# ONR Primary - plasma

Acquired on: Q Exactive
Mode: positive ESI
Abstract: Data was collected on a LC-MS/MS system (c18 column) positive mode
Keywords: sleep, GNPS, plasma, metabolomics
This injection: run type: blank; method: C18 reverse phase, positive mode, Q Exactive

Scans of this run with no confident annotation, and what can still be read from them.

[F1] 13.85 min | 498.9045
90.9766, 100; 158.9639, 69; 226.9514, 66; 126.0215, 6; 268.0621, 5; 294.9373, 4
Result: Reads as salt cluster ion (C7H3O10F6Na6+).

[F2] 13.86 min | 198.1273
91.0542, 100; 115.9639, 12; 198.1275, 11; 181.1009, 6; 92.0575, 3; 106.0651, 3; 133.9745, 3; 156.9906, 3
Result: Formula: undetermined. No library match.

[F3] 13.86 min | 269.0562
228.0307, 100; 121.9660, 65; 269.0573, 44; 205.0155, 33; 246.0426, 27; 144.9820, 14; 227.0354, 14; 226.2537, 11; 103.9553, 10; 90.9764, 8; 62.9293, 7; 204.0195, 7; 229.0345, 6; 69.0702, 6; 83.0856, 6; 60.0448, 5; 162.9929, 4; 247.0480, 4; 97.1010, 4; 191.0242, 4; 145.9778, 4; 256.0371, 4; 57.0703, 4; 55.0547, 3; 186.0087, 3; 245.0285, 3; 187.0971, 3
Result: Formula: undetermined. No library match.

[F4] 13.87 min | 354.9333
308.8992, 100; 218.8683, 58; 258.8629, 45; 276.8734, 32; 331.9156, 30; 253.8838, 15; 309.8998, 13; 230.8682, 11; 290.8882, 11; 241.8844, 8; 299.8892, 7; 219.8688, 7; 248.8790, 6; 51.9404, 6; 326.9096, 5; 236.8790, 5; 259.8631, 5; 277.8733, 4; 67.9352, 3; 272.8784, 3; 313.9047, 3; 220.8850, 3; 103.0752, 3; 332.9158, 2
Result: Reads as inorganic or metal-containing ion.

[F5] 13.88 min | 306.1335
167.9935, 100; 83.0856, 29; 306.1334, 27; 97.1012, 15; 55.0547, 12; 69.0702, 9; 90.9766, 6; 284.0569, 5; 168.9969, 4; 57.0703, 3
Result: Formula: undetermined. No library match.

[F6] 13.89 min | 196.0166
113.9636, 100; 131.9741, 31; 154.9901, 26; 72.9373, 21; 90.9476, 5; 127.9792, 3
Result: Reads as inorganic or metal-containing ion.

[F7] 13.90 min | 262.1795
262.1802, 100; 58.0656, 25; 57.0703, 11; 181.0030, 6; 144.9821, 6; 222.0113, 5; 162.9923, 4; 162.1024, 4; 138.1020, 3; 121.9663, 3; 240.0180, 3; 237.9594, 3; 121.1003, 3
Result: Formula: undetermined. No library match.

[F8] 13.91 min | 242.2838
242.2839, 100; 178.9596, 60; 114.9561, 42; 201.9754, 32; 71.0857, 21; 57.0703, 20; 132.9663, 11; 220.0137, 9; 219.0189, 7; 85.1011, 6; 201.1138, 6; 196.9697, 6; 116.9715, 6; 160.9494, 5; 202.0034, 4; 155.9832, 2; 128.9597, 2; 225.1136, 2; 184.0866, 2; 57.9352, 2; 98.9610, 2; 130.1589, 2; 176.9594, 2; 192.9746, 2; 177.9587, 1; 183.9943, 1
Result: Formula: undetermined. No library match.

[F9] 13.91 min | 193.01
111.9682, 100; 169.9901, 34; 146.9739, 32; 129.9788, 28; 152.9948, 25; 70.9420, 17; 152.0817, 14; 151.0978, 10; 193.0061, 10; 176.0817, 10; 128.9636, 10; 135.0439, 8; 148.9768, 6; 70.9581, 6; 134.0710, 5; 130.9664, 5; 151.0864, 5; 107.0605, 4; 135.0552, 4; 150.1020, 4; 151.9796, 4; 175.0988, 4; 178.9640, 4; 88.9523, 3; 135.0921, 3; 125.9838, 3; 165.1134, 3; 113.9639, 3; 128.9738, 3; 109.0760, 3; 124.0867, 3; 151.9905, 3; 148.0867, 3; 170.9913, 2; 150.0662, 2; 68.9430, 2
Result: Reads as inorganic or metal-containing ion.

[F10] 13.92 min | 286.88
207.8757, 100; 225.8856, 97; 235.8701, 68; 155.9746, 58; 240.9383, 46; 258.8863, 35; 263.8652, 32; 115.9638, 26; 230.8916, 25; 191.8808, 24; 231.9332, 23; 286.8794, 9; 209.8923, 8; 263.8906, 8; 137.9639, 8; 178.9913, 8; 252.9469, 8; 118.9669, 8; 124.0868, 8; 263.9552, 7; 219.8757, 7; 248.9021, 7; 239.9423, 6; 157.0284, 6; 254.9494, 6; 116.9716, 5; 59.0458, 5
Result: Reads as inorganic or metal-containing ion.

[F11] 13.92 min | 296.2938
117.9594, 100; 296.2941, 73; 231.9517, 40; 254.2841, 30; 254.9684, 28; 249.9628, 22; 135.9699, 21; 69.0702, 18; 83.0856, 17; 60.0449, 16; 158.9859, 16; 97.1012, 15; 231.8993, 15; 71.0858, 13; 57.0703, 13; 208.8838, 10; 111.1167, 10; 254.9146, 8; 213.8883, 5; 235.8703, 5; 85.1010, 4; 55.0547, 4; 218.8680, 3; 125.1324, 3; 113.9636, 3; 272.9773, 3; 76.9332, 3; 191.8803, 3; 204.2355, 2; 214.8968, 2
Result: Formula: undetermined. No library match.

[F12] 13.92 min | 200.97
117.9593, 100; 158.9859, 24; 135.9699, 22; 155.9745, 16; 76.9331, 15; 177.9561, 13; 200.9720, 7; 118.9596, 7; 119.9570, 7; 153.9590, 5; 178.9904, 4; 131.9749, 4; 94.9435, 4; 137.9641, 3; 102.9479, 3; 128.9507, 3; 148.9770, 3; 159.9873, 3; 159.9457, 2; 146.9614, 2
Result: Reads as inorganic or metal-containing ion.

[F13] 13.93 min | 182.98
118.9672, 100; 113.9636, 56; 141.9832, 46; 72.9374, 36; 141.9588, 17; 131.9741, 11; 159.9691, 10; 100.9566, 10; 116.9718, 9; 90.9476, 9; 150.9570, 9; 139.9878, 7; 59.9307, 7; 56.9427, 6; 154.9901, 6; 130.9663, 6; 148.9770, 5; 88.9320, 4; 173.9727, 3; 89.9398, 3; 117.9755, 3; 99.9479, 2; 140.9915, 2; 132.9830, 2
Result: Reads as inorganic or metal-containing ion.

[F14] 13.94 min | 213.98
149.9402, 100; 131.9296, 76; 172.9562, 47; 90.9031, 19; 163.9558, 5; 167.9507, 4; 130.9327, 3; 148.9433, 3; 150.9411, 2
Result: Reads as inorganic or metal-containing ion.

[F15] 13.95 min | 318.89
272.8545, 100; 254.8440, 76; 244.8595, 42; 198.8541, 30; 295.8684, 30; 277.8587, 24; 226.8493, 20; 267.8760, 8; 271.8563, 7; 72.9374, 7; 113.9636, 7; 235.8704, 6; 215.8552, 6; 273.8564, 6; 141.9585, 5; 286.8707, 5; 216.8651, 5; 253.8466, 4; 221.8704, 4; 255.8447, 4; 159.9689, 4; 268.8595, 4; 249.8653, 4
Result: Reads as inorganic or metal-containing ion.

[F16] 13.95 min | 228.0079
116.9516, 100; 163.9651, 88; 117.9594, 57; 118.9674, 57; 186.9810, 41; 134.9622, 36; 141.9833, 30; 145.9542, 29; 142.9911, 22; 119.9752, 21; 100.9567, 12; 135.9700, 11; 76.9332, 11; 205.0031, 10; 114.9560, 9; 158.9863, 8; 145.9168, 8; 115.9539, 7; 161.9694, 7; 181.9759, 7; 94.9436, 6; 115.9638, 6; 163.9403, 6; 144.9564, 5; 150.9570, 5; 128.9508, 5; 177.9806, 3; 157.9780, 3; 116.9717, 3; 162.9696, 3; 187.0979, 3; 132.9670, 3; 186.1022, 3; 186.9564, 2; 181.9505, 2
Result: Reads as inorganic or metal-containing ion.
